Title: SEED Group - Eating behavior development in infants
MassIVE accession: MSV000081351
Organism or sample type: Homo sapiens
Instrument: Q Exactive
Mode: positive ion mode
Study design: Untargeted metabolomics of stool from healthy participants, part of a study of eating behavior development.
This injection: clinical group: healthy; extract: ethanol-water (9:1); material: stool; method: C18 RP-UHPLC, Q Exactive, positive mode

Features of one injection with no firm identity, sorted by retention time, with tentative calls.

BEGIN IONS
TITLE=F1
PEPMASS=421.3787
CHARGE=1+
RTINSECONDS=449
81.0701 1 C6H9+
87.0440 2 C4H7O2+
95.0855 1 C7H11+
155.0105 1
227.2006 2 C14H27O2+
255.2322 1 C16H31O2+
335.3415 14 C22H43N2+ loss of C4H6O2
336.3446 1
361.2342 1
421.3788 100 C26H49N2O2+ (precursor)
END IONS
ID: Best ion formula, uncertain: C26H49N2O2+. Estimated probability 0.69.

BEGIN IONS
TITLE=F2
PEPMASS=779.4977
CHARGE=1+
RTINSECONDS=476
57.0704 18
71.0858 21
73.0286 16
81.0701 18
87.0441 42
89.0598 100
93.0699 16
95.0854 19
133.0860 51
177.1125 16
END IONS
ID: Low-mass fragments fit 95.0854 C7H11+, 93.0699 C7H9+, 89.0598 C4H9O2+, 87.0441 C4H7O2+, 81.0701 C6H9+, 73.0286 C3H5O2+, 71.0858 C5H11+, 57.0704 C4H9+. Commonly read as 89.0598 (polyethylene glycol unit), though other structures fit.

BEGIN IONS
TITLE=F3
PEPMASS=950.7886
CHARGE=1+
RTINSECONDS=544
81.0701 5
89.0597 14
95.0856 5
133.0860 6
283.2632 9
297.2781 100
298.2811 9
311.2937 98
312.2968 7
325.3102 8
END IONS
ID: Low-mass fragments fit 95.0856 C7H11+, 89.0597 C4H9O2+.

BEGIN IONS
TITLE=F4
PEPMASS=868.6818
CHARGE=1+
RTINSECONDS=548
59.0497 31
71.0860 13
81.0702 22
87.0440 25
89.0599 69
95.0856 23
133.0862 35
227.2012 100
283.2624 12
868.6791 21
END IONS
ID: Low-mass fragments fit 95.0856 C7H11+, 89.0599 C4H9O2+, 87.0440 C4H7O2+, 81.0702 C6H9+, 71.0860 C5H11+, 59.0497 C3H7O+. Commonly read as 89.0599 (polyethylene glycol unit), though other structures fit.

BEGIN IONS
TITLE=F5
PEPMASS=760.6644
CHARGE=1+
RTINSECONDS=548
57.0703 7 C4H9+
59.0496 28 C3H7O+
71.0859 4 C5H11+
89.0597 7
117.0911 5 C6H13O2+
133.0863 5
283.2628 100 C18H35O2+
284.2668 8
311.2940 98 C20H39O2+
312.2977 10
END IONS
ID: Tentatively CCCCCCCCCCCCCCCCCC(=O)OCCOCCOCCOCCOCCOC(=O)CCCCCCCCCCCCCCC or a related isomer (C44H86O8, [M+NH4]+). Estimated probability 0.52.
Chance of each structure for C44H86O8 [M+NH4]+: CCCCCCCCCCCCCCCCCC(=O)OCCOCCOCCOCCOCCOC(=O)CCCCCCCCCCCCCCC 0.44; something else 0.56

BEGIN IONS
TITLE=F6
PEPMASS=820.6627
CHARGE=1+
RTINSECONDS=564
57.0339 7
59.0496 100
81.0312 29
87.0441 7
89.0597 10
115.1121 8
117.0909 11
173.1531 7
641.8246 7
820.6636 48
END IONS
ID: Low-mass fragments fit 117.0909 C6H13O2+, 115.1121 C7H15O+, 89.0597 C4H9O2+, 87.0441 C4H7O2+, 59.0496 C3H7O+, 57.0339 C3H5O+.
